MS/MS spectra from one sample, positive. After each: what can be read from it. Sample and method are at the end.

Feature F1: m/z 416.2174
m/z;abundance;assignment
116.0707;15.49;C5H10NO2+
120.0816;9.21;C8H10N+
126.0919;40.62;C7H12NO+
131.0857;3.87;
154.0868;100.00;C8H12NO2+
155.0933;8.95;
182.1146;3.87;
195.0910;4.82;
273.1575;6.28;
274.1609;4.04;C20H20N+
301.1542;69.53;
302.1662;9.81;C20H20N3+
303.1747;4.99;
319.1990;4.30;
383.2042;4.04;
414.1930;5.68;
414.2901;4.47;
416.2184;24.87;precursor
Call: Likely formula C22H29N3O5 ([M+H]+, ion C22H30N3O5+). A better scan would help confirm this. Retention 3.8 min.

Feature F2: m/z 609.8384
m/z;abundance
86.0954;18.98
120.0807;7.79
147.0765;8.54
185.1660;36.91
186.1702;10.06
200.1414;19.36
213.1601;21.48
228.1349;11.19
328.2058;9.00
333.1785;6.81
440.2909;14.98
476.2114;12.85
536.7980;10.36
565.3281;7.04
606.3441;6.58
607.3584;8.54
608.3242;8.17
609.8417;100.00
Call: By mass alone: 147.0765 C5H11N2O3+, 120.0807 C8H10N+. Possible markers: 120.0807 (phenylalanine immonium). Retention 3.8 min.

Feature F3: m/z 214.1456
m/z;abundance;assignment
81.0761;5.13;
99.0808;8.60;C6H11O+
114.9531;7.69;
116.0714;52.49;C5H10NO2+
117.0608;4.07;
117.0749;3.32;
125.9856;5.73;
132.0629;4.37;
167.0195;3.47;
167.1063;2.87;
168.1412;5.88;
176.0929;3.32;
182.0790;2.87;
191.0727;4.07;
196.1271;3.32;
201.0941;4.22;
206.1244;3.77;
214.1456;100.00;precursor
Call: Tentative composition C11H20NO3+. Retention 3.7 min.

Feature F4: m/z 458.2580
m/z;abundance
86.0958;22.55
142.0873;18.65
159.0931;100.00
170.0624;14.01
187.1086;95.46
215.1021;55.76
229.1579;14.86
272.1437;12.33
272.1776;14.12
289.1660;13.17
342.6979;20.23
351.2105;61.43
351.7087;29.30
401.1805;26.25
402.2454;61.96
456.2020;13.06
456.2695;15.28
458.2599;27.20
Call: By mass alone: 142.0873 C7H12NO2+. Retention 3.4 min.

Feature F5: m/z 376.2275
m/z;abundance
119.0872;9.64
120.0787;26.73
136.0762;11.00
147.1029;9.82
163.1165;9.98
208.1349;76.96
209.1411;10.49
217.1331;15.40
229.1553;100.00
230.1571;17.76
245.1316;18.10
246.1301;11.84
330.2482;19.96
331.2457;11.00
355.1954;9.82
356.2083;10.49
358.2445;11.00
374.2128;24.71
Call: By mass alone: 147.1029 C7H15O3+. Tentative formulas, best first: C17H34N3O4S+ (score 0.08, explains 66%). Retention 3.7 min.

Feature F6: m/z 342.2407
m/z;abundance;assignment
89.0586;18.27;
116.0750;10.08;
117.0732;14.49;
159.0418;9.88;C5H7N2O4+
166.1300;10.93;
183.1501;20.17;C10H19N2O+
211.1441;36.96;C11H19N2O2+
221.1328;9.24;
226.0740;10.71;
227.1775;14.92;C12H23N2O2+
229.1587;100.00;
230.1534;9.88;
247.0789;8.61;
258.9479;10.08;
259.1540;10.71;
277.1714;8.61;
323.2242;9.45;
342.2419;98.34;precursor
Call: Likely formula C17H31N3O4 ([M+H]+, ion C17H32N3O4+). Retention 3.3 min.
Possible structures for C17H31N3O4 [M+H]+ (probability): diprotin A, CCC(C)C(N)C(=O)N1CCCC1C(=O)NC(C(=O)O)C(C)CC 30%; Leu-Pro-Ile, CCC(C)C(NC(=O)C1CCCN1C(=O)C(N)CC(C)C)C(=O)O 7%; Ile-Pro-Leu, CCC(C)C(N)C(=O)N1CCCC1C(=O)NC(CC(C)C)C(=O)O 4%; not listed 59%

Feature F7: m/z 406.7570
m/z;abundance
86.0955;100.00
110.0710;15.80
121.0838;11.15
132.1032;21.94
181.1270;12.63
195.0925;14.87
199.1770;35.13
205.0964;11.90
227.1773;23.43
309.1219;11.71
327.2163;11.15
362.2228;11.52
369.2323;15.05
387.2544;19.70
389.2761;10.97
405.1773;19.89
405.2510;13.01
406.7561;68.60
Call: By mass alone: 132.1032 C6H14NO2+. Retention 3.8 min.

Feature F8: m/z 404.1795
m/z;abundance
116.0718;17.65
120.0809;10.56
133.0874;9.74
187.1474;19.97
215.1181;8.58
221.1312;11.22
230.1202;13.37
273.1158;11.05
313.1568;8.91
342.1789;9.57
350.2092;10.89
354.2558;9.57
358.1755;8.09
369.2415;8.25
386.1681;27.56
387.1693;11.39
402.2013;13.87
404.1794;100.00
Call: Losses from the precursor: CH2O2 to 358.1755. By mass alone: 133.0874 C6H13O3+, 120.0809 C8H10N+, 116.0718 C5H10NO2+. Possible markers: 133.0874 (polyethylene glycol unit), 120.0809 (phenylalanine immonium). Retention 3.7 min.

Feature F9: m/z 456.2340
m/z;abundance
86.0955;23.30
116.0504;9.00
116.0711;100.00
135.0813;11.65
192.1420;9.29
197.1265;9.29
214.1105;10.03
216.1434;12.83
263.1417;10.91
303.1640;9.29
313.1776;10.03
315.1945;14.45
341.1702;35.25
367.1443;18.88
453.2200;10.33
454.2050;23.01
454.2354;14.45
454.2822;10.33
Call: By mass alone: 116.0711 C5H10NO2+, 116.0504 C8H6N+. Retention 3.8 min.

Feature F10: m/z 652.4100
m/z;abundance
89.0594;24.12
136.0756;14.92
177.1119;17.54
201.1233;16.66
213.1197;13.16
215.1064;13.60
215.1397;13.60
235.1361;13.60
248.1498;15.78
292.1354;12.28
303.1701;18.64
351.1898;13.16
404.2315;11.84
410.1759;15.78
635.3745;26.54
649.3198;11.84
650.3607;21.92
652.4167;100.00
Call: Tentative composition C28H62NO15+. A better scan would help confirm this. Retention 3.3 min.

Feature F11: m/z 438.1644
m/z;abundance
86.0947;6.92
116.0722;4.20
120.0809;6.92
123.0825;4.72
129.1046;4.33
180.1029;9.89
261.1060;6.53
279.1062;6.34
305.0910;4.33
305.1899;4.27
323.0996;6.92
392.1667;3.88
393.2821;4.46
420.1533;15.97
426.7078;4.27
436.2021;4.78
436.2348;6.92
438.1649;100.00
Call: Losses from the precursor: H2O to 420.1533. By mass alone: 120.0809 C8H10N+, 116.0722 C5H10NO2+. Possible markers: 120.0809 (phenylalanine immonium). Retention 3.6 min.

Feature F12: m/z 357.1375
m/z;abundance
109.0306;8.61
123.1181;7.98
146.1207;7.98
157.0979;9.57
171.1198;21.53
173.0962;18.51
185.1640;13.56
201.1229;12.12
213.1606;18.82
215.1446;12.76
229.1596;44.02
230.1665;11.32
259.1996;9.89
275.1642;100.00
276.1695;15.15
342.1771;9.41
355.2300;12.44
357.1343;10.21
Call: By mass alone: 123.1181 C9H15+. Retention 3.8 min.

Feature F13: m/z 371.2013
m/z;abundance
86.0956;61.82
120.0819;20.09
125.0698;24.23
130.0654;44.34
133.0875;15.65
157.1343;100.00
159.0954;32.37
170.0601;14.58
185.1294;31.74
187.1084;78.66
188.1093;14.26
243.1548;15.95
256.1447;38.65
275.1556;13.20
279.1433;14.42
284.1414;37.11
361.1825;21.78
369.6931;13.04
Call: By mass alone: 133.0875 C6H13O3+, 130.0654 C9H8N+, 120.0819 C8H10N+. Possible markers: 133.0875 (polyethylene glycol unit), 130.0654 (indole methylene), 120.0819 (phenylalanine immonium). Retention 3.4 min.

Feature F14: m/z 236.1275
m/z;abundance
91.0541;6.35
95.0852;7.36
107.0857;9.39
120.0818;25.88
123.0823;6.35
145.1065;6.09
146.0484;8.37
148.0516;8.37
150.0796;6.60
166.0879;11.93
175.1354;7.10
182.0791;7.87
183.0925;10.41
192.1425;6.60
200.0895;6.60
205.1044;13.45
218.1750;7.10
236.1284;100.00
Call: Tentative composition C13H18NO3+. A better scan would help confirm this. Retention 3.8 min.

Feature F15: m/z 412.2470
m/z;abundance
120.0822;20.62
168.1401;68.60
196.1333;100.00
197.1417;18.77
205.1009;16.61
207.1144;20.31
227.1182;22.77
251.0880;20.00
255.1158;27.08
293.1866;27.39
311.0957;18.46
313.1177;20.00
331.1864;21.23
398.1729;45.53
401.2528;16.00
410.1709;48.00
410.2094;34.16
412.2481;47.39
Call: By mass alone: 168.1401 C10H18NO+, 120.0822 C8H10N+. Possible markers: 120.0822 (phenylalanine immonium). Retention 3.6 min.

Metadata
Organism or sample type: Mus musculus
MS platform: maXis
Extract: ethanol-water (9:1)
Antibiotics: none
Material: feces
Time: 11 months
Health: NASH, obese, no b or t cells
Genotype: Rag1 knockout
Method: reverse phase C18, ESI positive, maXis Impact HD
Strain: C57Bl/6
Treatment: high-fat diet
Data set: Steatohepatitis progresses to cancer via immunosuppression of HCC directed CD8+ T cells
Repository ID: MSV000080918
